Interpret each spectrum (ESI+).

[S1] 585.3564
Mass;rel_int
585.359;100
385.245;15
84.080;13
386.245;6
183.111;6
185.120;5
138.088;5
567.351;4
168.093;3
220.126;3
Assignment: Likely dehydroxynocardamine, O=C1CCC(O)=NCCCCCN=C(O)CCC(O)=NCCCCCN(O)C(=O)CCC(O)=NCCCCCN1O (C27H48N6O8, [M+H]+). Confidence 0.82. RT = 67 s.
Fragment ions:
m/z 84.080 C5H10N+
m/z 138.088 C3H12N3O3+
m/z 183.111 C9H15N2O2+
m/z 385.245 C18H33N4O5+
m/z 386.245 C15H36N3O8+
m/z 567.351 C27H47N6O7+
m/z 585.359 C27H49N6O8+ precursor
Chance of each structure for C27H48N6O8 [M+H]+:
dehydroxynocardamine, O=C1CCC(O)=NCCCCCN=C(O)CCC(O)=NCCCCCN(O)C(=O)CCC(O)=NCCCCCN1O 0.82
something else 0.18

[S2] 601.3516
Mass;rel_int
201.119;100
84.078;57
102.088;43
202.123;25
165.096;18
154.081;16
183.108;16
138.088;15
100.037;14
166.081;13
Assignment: Likely deferrioxamine E, O=C1CCC(O)=NCCCCCN(O)C(=O)CCC(O)=NCCCCCN(O)C(=O)CCC(O)=NCCCCCN1O (C27H48N6O9, [M+H]+). RT = 71 s

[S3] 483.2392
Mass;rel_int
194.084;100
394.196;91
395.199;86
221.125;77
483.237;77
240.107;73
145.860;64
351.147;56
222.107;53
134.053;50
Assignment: No formula scored well. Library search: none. RT = 87 s

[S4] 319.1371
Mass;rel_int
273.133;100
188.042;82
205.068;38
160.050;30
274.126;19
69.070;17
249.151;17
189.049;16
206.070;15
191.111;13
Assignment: Mass differences fit CH2O2 to 273.133. Fragments with one fitting formula: 69.070 C5H9+. No formula scored well. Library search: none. RT = 90 s

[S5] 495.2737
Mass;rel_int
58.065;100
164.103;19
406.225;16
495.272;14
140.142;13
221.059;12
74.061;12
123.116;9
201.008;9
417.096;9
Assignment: Fragments with one fitting formula: 140.142 C9H18N+, 74.061 C3H8NO+, 58.065 C3H8N+. No formula scored well. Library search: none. RT = 94 s

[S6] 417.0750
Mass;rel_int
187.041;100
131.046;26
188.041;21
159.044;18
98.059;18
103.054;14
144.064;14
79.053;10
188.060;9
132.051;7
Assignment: Fragments with one fitting formula: 103.054 C8H7+. No formula scored well. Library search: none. RT = 103 s

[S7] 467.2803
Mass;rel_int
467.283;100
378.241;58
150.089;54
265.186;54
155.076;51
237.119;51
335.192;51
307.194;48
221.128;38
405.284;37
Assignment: No formula scored well. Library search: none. RT = 106 s

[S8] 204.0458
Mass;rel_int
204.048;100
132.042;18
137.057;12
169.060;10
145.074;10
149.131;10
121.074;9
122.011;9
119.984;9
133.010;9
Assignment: No formula scored well. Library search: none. RT = 109 s

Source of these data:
Sample origin: Antarctic bacteria
MS platform: Agilent QTOF
Preparation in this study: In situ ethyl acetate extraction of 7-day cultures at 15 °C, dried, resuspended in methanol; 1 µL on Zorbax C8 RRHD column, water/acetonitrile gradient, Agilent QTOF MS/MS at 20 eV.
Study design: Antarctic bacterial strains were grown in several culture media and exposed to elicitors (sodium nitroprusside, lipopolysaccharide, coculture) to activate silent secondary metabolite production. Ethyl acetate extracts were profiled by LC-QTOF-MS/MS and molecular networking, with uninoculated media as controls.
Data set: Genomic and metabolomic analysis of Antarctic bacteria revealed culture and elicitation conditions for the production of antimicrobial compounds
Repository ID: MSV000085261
